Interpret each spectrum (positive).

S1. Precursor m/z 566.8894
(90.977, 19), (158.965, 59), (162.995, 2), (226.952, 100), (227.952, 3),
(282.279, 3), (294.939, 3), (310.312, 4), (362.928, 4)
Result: Reads as inorganic or metal-containing ion. Confidence 0.80. It comes off at 11.1 min.

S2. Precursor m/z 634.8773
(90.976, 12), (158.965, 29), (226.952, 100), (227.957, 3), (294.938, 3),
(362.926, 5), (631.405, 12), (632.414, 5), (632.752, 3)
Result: Reads as inorganic or metal-containing ion. Confidence 0.80. It comes off at 11.5 min.

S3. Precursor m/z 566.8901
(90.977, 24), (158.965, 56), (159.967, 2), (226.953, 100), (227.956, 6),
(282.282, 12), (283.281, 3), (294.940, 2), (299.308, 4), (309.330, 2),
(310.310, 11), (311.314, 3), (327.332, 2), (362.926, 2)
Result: Reads as inorganic or metal-containing ion. Confidence 0.80. It comes off at 11.8 min.

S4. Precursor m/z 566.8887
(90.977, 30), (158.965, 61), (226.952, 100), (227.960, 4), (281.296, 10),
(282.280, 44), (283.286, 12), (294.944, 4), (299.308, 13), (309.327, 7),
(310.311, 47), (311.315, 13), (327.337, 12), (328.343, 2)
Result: Likely salt cluster ion: C8O8F12Na5+. Confidence 0.82. It comes off at 11.9 min.

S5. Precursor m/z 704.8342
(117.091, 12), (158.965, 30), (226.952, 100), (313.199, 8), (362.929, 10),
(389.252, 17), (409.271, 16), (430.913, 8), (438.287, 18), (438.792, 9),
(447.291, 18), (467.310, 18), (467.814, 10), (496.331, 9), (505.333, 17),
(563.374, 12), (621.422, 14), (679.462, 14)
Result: No annotation. It comes off at 11.3 min.

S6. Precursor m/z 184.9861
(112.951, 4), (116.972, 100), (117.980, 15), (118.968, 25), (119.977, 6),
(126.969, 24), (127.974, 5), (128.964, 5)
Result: Reads as inorganic or metal-containing ion. Confidence 0.80. It comes off at 11.9 min.

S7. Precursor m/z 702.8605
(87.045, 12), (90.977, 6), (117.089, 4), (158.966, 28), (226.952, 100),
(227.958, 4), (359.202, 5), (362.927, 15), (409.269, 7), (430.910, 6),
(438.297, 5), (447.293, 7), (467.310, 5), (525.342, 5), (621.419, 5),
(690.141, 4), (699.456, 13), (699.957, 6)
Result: Likely salt cluster ion: C7H14O21P2Na9+. This scan alone may not settle the call. Confidence 0.80. It comes off at 11.1 min.

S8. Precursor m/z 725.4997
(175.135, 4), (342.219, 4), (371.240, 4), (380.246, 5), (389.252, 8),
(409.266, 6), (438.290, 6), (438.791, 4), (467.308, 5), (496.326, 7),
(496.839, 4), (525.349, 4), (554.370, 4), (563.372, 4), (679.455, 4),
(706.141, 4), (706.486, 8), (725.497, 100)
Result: Neutral losses: C2H6O to 679.455. It comes off at 11.7 min.

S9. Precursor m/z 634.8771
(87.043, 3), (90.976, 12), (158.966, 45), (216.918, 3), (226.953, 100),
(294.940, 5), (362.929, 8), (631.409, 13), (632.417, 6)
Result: Reads as inorganic or metal-containing ion. Confidence 0.80. It comes off at 12.3 min.

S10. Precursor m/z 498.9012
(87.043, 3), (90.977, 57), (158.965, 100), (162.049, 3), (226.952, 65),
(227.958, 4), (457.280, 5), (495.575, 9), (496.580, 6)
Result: Likely salt cluster ion: C7H3O10F6Na6+. Confidence 0.96. It comes off at 11.7 min.

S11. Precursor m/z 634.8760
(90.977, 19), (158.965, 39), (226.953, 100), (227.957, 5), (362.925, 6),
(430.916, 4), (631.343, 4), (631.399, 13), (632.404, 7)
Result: Reads as inorganic or metal-containing ion. Confidence 0.80. It comes off at 12.3 min.

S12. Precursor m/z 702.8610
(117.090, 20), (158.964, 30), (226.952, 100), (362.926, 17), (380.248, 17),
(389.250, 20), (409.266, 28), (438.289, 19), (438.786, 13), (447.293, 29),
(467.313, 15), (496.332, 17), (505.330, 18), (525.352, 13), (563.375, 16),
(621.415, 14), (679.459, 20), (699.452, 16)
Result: Likely salt cluster ion: C7H14O21P2Na9+. This scan alone may not settle the call. Confidence 0.80. It comes off at 11.4 min.

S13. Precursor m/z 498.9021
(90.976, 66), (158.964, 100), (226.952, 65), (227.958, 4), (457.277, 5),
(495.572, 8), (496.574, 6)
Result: Likely salt cluster ion: C7H3O10F6Na6+. Confidence 0.96. It comes off at 11.2 min.

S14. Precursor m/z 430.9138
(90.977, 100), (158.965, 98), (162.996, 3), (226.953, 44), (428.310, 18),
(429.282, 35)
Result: Reads as inorganic or metal-containing ion. Confidence 0.80. It comes off at 11.6 min.

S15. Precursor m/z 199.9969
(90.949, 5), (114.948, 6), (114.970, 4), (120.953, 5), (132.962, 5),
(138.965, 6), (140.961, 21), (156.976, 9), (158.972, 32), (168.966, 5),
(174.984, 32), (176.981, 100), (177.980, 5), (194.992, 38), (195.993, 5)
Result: Reads as inorganic or metal-containing ion. Confidence 0.80. It comes off at 12.5 min.

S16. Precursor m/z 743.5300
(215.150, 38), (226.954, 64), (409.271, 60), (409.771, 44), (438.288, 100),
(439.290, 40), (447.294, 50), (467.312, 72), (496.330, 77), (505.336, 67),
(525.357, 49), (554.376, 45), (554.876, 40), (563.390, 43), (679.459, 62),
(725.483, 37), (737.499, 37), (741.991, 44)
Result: No confident match or formula. It comes off at 12.2 min.

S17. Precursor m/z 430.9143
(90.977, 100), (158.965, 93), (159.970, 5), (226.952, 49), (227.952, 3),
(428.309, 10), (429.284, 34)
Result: Likely salt cluster ion: C6H6O12Na7+. Confidence 0.84. It comes off at 12.1 min.

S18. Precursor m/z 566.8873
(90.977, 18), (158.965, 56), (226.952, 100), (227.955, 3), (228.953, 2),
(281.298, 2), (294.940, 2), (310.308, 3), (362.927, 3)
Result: Reads as inorganic or metal-containing ion. Confidence 0.80. It comes off at 11.7 min.

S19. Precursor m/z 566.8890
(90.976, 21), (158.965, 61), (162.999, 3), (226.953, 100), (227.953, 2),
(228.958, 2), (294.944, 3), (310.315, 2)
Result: Reads as inorganic or metal-containing ion. Confidence 0.80. It comes off at 11.2 min.

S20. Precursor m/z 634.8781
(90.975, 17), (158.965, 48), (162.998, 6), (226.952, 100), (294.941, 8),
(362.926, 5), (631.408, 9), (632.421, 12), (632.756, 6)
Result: Reads as inorganic or metal-containing ion. Confidence 0.80. It comes off at 11.3 min.

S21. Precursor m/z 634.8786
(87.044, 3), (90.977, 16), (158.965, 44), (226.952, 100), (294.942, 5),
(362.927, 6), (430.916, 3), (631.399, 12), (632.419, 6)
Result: Reads as inorganic or metal-containing ion. Confidence 0.80. It comes off at 11.5 min.

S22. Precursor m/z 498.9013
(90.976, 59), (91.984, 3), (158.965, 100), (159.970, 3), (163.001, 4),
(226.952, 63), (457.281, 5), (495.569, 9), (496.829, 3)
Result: Likely salt cluster ion: C7H3O10F6Na6+. Confidence 0.96. It comes off at 12.2 min.

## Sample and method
Source: Mus musculus
Mass spectrometer: maXis
Preparation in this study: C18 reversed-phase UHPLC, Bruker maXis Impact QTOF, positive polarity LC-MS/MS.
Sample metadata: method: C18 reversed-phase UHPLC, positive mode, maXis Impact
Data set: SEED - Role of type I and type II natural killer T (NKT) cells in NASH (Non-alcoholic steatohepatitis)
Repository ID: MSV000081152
